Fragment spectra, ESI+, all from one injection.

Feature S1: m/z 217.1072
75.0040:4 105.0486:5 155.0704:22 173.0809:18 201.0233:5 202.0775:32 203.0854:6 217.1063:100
No confident formula. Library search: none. Elutes at 28.7 min. CE 21.

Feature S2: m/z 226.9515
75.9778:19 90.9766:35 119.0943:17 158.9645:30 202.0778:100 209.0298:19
Reads as salt cluster ion (C3HO4F3Na3+). A better scan would help confirm this. Estimated probability 0.95. The spectrum may be mixed. Elutes at 28.7 min. CE 21.

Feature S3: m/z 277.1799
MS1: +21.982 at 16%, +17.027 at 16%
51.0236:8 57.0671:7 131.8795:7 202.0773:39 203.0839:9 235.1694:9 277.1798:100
Ion formula probably C17H25O3+. A better scan would help confirm this. Elutes at 28.7 min. CE 21.

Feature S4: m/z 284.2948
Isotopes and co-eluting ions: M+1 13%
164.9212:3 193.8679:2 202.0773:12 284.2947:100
Ion formula probably C18H38NO+. A better scan would help confirm this. Elutes at 28.7 min. CE 21.

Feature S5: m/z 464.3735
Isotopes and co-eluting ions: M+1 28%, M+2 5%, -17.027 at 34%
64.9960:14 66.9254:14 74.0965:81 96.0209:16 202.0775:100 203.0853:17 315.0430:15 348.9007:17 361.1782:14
Ion formula probably C28H50NO4+. A better scan would help confirm this. Elutes at 28.7 min. CE 21.

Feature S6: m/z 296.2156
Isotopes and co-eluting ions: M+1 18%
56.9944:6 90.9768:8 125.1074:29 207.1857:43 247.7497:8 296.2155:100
Ranked ion formulas (unconfirmed): C16H30N3S+ 0.55. The first would be C16H29N3S as [M+H]+. Under C16H30N3S+: peaks explained: 207.1857 C13H23N2+, 125.1074 C7H13N2+. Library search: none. Elutes at 28.8 min. CE 21.

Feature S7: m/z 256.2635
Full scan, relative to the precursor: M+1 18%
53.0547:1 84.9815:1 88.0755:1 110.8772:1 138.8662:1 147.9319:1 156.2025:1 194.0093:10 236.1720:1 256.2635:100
Ion formula probably C16H34NO+. Elutes at 28.7 min. CE 21.

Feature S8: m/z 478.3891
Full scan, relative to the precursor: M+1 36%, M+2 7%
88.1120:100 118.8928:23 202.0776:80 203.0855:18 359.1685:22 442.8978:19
Ion formula probably C29H52NO4+. Elutes at 28.7 min. CE 21.

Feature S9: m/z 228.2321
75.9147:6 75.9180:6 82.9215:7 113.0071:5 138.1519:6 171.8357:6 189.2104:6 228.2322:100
Ion formula probably C14H30NO+. A better scan would help confirm this. Elutes at 28.7 min. CE 21.

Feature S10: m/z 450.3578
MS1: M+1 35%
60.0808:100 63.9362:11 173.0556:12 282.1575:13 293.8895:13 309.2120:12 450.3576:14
Ion formula probably C27H48NO4+. A better scan would help confirm this. Estimated probability 0.82. Elutes at 28.8 min. CE 21.
Peak assignments: m/z 60.0808 C3H10N+; m/z 450.3576 precursor

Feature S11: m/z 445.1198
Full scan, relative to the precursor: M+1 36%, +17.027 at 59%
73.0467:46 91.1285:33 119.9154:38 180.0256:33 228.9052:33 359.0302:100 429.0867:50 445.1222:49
Reads as siloxane background ion. A better scan would help confirm this. Estimated probability 0.93. Elutes at 28.8 min. CE 21.

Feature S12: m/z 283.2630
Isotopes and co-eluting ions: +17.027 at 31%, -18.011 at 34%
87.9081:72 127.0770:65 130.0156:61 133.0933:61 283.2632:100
Ion formula probably C18H35O2+. Much of the strong signal is not assigned to this ion. Elutes at 28.7 min. CE 21.

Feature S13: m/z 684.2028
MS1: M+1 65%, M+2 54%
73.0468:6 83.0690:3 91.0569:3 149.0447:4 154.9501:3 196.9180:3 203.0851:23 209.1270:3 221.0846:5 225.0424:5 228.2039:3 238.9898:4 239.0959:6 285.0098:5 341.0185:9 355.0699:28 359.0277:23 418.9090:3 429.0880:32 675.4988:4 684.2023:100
Reads as siloxane background ion. Estimated probability 0.95. Elutes at 28.8 min. CE 21.

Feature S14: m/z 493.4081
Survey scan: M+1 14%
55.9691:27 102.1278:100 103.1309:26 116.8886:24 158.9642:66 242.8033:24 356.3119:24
Ion formula probably C30H54NO4+. The selected precursor is its M+1 isotope peak. Elutes at 28.8 min. CE 21.

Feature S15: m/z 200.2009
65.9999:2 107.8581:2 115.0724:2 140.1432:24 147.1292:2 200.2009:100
Likely formula C12H25NO ([M+H]+, ion C12H26NO+). Estimated probability 0.82. Elutes at 28.8 min. CE 21.
Peak assignments: m/z 140.1432 C9H18N+ loss of C3H8O; m/z 200.2009 precursor

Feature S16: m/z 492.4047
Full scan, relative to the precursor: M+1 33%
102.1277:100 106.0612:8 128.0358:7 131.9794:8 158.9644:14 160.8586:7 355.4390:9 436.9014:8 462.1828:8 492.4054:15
Ion formula probably C30H54NO4+. A better scan would help confirm this. Estimated probability 0.82. Elutes at 28.8 min. CE 21.
Peak assignments: m/z 102.1277 C6H16N+; m/z 492.4054 precursor

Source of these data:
Organism or sample type: Homo sapiens; human cytomegalovirus
MS platform: Thermo Orbitrap Exploris 240
This injection: time: 72 hours post infection; method: positive mode, reversed phase C18; material: cultured primary fibroblast cells; treatment: HCMV infection with vehicle (water); strain: primary human foreskin fibroblasts (HFF); sample source: Primary human fibroblast cells (HFF)
Study: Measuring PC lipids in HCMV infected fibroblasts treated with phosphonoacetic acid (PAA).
